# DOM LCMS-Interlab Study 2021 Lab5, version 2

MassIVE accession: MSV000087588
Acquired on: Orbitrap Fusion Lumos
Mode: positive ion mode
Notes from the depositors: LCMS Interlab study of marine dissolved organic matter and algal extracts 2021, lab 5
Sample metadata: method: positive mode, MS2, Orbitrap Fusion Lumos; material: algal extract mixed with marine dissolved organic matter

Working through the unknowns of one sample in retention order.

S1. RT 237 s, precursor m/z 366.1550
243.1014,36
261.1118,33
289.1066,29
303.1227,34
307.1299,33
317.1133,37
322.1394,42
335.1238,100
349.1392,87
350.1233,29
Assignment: Ion formula C18H24NO7+; adduct and structure open.
Peaks: 350.1233 C17H20NO7+ loss of CH4; 303.1227 C17H19O5+ loss of CH5NO2; 289.1066 C16H17O5+ loss of C2H7NO2; 261.1118 C15H17O4+; 243.1014 C15H15O3+

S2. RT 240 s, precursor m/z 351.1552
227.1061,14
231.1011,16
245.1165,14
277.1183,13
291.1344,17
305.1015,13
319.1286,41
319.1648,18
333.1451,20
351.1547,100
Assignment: Likely formula C17H22N2O6 ([M+H]+, ion C17H23N2O6+).
Peaks: 351.1547 C17H23N2O6+ (precursor); 319.1286 C16H19N2O5+ loss of CH4O; 305.1015 C16H17O6+ loss of CH6N2; 277.1183 C14H17N2O4+ loss of C3H6O2; 245.1165 C15H17O3+; 231.1011 C14H15O3+; 227.1061 C15H15O2+

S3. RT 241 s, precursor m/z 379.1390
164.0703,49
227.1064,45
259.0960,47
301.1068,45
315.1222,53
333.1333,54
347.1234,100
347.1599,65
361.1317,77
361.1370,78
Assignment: Likely formula C19H22O8 ([M+H]+, ion C19H23O8+).
Peaks: 333.1333 C18H21O6+ loss of CH2O2; 315.1222 C18H19O5+ loss of CH2O2 + H2O; 301.1068 C17H17O5+ loss of C2H6O3; 259.0960 C15H15O4+; 227.1064 C15H15O2+

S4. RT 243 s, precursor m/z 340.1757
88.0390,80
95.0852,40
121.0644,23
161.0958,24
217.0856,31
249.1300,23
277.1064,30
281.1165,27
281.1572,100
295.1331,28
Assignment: Best ion formula, uncertain: C17H26NO6+.
Peaks: 277.1064 C15H17O5+ loss of C2H9NO; 161.0958 C11H13O+; 121.0644 C8H9O+; 95.0852 C7H11+; 88.0390 C3H6NO2+

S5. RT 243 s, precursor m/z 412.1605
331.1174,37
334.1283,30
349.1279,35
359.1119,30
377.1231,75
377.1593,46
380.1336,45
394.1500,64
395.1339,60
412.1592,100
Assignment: Ion formula C19H26NO9+; adduct and structure open. A better scan would help confirm this.
Peaks: 412.1592 C19H26NO9+ (precursor); 395.1339 C19H23O9+ loss of NH3; 394.1500 C19H24NO8+ loss of H2O; 380.1336 C18H22NO8+ loss of CH4O; 377.1231 C19H21O8+ loss of H2O + NH3; 359.1119 C19H19O7+ loss of 2 H2O + NH3; 349.1279 C18H21O7+ loss of CH5NO2; 334.1283 C17H20NO6+ loss of C2H6O3; 331.1174 C18H19O6+ loss of CH7NO3

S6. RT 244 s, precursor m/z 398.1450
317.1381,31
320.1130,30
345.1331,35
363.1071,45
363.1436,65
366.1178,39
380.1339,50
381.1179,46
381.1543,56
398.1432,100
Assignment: Best ion formula, uncertain: C18H24NO9+.
Peaks: 398.1432 C18H24NO9+ (precursor); 381.1179 C18H21O9+ loss of NH3; 380.1339 C18H22NO8+ loss of H2O; 366.1178 C17H20NO8+ loss of CH4O; 363.1071 C18H19O8+ loss of H2O + NH3; 320.1130 C16H18NO6+ loss of C2H6O3

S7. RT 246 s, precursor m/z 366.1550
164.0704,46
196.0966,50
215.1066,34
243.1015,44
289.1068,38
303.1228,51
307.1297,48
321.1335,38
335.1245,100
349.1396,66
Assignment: Ion formula C18H24NO7+; adduct and structure open.
Peaks: 321.1335 C17H21O6+ loss of CH3NO; 303.1228 C17H19O5+ loss of CH5NO2; 289.1068 C16H17O5+ loss of C2H7NO2; 243.1015 C15H15O3+; 215.1066 C14H15O2+; 196.0966 C10H14NO3+; 164.0704 C9H10NO2+

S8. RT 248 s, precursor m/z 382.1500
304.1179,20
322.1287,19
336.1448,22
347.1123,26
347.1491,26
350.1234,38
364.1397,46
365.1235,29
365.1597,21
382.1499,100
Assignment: Ion formula C18H24NO8+; adduct and structure open.

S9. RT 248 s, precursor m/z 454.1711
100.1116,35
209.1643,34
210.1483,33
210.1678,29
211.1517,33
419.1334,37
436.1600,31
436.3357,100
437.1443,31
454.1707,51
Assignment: Best ion formula, uncertain: C21H28NO10+.

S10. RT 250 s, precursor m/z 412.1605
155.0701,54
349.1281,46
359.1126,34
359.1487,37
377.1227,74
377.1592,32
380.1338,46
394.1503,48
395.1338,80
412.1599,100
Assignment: Best ion formula, uncertain: C19H26NO9+.
Peaks: 412.1599 C19H26NO9+ (precursor); 395.1338 C19H23O9+ loss of NH3; 380.1338 C18H22NO8+ loss of CH4O; 377.1227 C19H21O8+ loss of H2O + NH3; 359.1126 C19H19O7+ loss of 2 H2O + NH3; 349.1281 C18H21O7+ loss of CH5NO2; 155.0701 C8H11O3+

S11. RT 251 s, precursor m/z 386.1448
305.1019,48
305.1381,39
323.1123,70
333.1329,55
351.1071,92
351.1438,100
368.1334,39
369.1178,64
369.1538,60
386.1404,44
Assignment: Ion formula C17H24NO9+; adduct and structure open.
Peaks: 386.1404 C17H24NO9+ (precursor); 369.1178 C17H21O9+ loss of NH3; 368.1334 C17H22NO8+ loss of H2O; 351.1071 C17H19O8+ loss of H2O + NH3; 323.1123 C16H19O7+ loss of CH5NO2; 305.1019 C16H17O6+ loss of CH7NO3

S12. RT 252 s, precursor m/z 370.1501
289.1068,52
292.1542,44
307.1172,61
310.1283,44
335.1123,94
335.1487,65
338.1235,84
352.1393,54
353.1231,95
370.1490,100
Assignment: Ion formula C17H24NO8+; adduct and structure open. A better scan would help confirm this.
Peaks: 370.1490 C17H24NO8+ (precursor); 353.1231 C17H21O8+ loss of NH3; 352.1393 C17H22NO7+ loss of H2O; 338.1235 C16H20NO7+ loss of CH4O; 335.1123 C17H19O7+ loss of H2O + NH3; 310.1283 C15H20NO6+ loss of C2H4O2; 307.1172 C16H19O6+ loss of CH5NO2; 292.1542 C16H22NO4+ loss of CH2O4; 289.1068 C16H17O5+ loss of CH7NO3

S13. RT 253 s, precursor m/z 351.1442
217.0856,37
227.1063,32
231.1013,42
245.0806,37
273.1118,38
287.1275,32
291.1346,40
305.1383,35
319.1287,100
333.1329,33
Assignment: Likely formula C18H22O7 ([M+H]+, ion C18H23O7+).
Peaks: 333.1329 C18H21O6+ loss of H2O; 305.1383 C17H21O5+ loss of CH2O2; 287.1275 C17H19O4+ loss of CH2O2 + H2O; 273.1118 C16H17O4+ loss of C2H6O3; 245.0806 C14H13O4+; 231.1013 C14H15O3+; 227.1063 C15H15O2+; 217.0856 C13H13O3+

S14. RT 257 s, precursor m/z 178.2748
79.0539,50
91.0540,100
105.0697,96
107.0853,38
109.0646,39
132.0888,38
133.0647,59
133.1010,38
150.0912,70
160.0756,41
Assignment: Unassigned.

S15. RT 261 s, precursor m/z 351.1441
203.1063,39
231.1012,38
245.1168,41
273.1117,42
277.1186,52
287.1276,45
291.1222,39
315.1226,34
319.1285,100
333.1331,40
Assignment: Likely formula C18H22O7 ([M+H]+, ion C18H23O7+).
Peaks: 333.1331 C18H21O6+ loss of H2O; 315.1226 C18H19O5+ loss of 2 H2O; 291.1222 C16H19O5+ loss of C2H4O2; 287.1276 C17H19O4+ loss of CH2O2 + H2O; 273.1117 C16H17O4+ loss of C2H6O3; 245.1168 C15H17O3+; 231.1012 C14H15O3+; 203.1063 C13H15O2+

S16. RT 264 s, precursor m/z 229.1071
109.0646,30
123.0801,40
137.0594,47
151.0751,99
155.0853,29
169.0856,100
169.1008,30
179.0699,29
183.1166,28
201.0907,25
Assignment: Likely formula C11H16O5 ([M+H]+, ion C11H17O5+).
Peaks: 179.0699 C10H11O3+ loss of CH6O2; 169.0856 C9H13O3+ loss of C2H4O2; 151.0751 C9H11O2+ loss of C2H6O3; 137.0594 C8H9O2+ loss of C3H8O3; 123.0801 C8H11O+; 109.0646 C7H9O+

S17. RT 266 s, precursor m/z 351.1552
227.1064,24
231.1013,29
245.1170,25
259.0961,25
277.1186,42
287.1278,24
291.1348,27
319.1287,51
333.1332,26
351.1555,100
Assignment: Best ion formula, uncertain: C17H23N2O6+. The call may need more than this one scan.
Peaks: 351.1555 C17H23N2O6+ (precursor); 319.1287 C16H19N2O5+ loss of CH4O; 277.1186 C14H17N2O4+ loss of C3H6O2; 259.0961 C15H15O4+ loss of C2H8N2O2; 245.1170 C15H17O3+; 231.1013 C14H15O3+; 227.1064 C15H15O2+

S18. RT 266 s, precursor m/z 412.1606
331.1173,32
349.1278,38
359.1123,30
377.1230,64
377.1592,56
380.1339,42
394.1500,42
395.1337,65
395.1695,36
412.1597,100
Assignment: Best ion formula, uncertain: C19H26NO9+.
Peaks: 412.1597 C19H26NO9+ (precursor); 395.1337 C19H23O9+ loss of NH3; 380.1339 C18H22NO8+ loss of CH4O; 377.1230 C19H21O8+ loss of H2O + NH3; 359.1123 C19H19O7+ loss of 2 H2O + NH3; 349.1278 C18H21O7+ loss of CH5NO2; 331.1173 C18H19O6+ loss of CH7NO3

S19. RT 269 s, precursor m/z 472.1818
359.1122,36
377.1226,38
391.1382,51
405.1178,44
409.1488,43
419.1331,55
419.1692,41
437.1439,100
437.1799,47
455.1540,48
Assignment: Mass differences fit NH3 to 455.1540, H2O + NH3 to 437.1439. Formula candidates: C21H30NO11+ (score 0.81, explains 69%). Top candidate: [M+NH4]+ of C21H26O11. Under C21H30NO11+: main product ions: 455.1540 C21H27O11+, 437.1439 C21H25O10+, 419.1331 C21H23O9+, 409.1488 C20H25O9+, 405.1178 C20H21O9+, 391.1382 C20H23O8+, 377.1226 C19H21O8+, 359.1122 C19H19O7+.

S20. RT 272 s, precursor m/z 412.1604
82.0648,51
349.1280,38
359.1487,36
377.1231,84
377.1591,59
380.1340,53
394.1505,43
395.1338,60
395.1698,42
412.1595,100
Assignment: Best ion formula, uncertain: C19H26NO9+.
Peaks: 412.1595 C19H26NO9+ (precursor); 395.1338 C19H23O9+ loss of NH3; 380.1340 C18H22NO8+ loss of CH4O; 377.1231 C19H21O8+ loss of H2O + NH3; 349.1280 C18H21O7+ loss of CH5NO2; 82.0648 C5H8N+

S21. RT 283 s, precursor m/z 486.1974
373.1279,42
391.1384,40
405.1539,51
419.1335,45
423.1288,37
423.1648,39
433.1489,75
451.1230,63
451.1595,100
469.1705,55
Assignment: Mass differences fit NH3 to 469.1705, H2O + NH3 to 451.1595.

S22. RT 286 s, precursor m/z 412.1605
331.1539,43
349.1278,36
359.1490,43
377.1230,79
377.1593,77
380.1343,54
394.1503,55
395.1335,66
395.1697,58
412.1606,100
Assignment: Best ion formula, uncertain: C19H26NO9+.
Peaks: 412.1606 C19H26NO9+ (precursor); 395.1335 C19H23O9+ loss of NH3; 380.1343 C18H22NO8+ loss of CH4O; 377.1230 C19H21O8+ loss of H2O + NH3; 349.1278 C18H21O7+ loss of CH5NO2

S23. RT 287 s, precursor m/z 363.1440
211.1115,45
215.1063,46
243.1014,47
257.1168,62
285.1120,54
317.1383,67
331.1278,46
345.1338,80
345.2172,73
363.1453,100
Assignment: Likely formula C19H22O7 ([M+H]+, ion C19H23O7+).
Peaks: 363.1453 C19H23O7+ (precursor); 317.1383 C18H21O5+ loss of CH2O2; 285.1120 C17H17O4+ loss of C2H6O3; 257.1168 C16H17O3+; 243.1014 C15H15O3+; 215.1063 C14H15O2+; 211.1115 C15H15O+

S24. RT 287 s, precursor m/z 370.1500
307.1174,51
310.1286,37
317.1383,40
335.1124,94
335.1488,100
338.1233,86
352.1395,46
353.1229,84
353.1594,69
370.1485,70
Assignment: Ion formula C17H24NO8+; adduct and structure open.
Peaks: 370.1485 C17H24NO8+ (precursor); 353.1229 C17H21O8+ loss of NH3; 338.1233 C16H20NO7+ loss of CH4O; 335.1124 C17H19O7+ loss of H2O + NH3; 310.1286 C15H20NO6+ loss of C2H4O2; 307.1174 C16H19O6+ loss of CH5NO2

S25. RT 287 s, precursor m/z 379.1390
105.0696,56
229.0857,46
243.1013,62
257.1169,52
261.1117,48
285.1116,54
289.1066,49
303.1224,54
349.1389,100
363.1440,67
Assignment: Best ion formula, uncertain: C19H23O8+.
Peaks: 303.1224 C17H19O5+ loss of C2H4O3; 289.1066 C16H17O5+ loss of C3H6O3; 285.1116 C17H17O4+ loss of C2H6O4; 261.1117 C15H17O4+; 257.1169 C16H17O3+; 243.1013 C15H15O3+; 229.0857 C14H13O3+; 105.0696 C8H9+

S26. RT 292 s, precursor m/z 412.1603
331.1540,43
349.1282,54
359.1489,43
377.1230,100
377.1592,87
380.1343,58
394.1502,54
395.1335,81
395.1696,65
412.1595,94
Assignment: Best ion formula, uncertain: C19H26NO9+.
Peaks: 412.1595 C19H26NO9+ (precursor); 395.1335 C19H23O9+ loss of NH3; 380.1343 C18H22NO8+ loss of CH4O; 377.1230 C19H21O8+ loss of H2O + NH3; 349.1282 C18H21O7+ loss of CH5NO2

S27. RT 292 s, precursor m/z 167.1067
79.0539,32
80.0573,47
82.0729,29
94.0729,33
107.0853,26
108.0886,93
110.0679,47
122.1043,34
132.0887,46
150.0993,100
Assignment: Ion formula C10H15O2+; adduct and structure open. May be an in-source fragment. Much of the strong signal is not assigned to this ion.

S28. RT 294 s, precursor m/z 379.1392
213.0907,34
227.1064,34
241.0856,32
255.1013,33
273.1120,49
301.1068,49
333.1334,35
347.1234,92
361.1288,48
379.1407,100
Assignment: Mass differences fit H2O to 361.1288, CH2O2 to 333.1334.

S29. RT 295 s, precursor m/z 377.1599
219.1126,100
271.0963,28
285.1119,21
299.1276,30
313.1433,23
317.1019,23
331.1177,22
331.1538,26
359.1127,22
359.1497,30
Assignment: Ion formula C20H25O7+; adduct and structure open. A better scan would help confirm this.
Peaks: 331.1538 C19H23O5+ loss of CH2O2; 331.1177 C18H19O6+ loss of C2H6O; 317.1019 C17H17O6+ loss of C3H8O; 313.1433 C19H21O4+ loss of CH2O2 + H2O; 299.1276 C18H19O4+ loss of C2H6O3; 285.1119 C17H17O4+ loss of C3H8O3; 271.0963 C16H15O4+

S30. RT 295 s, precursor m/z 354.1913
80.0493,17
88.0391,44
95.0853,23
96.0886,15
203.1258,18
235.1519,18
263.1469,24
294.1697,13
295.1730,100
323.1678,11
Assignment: Best ion formula, uncertain: C18H28NO6+.
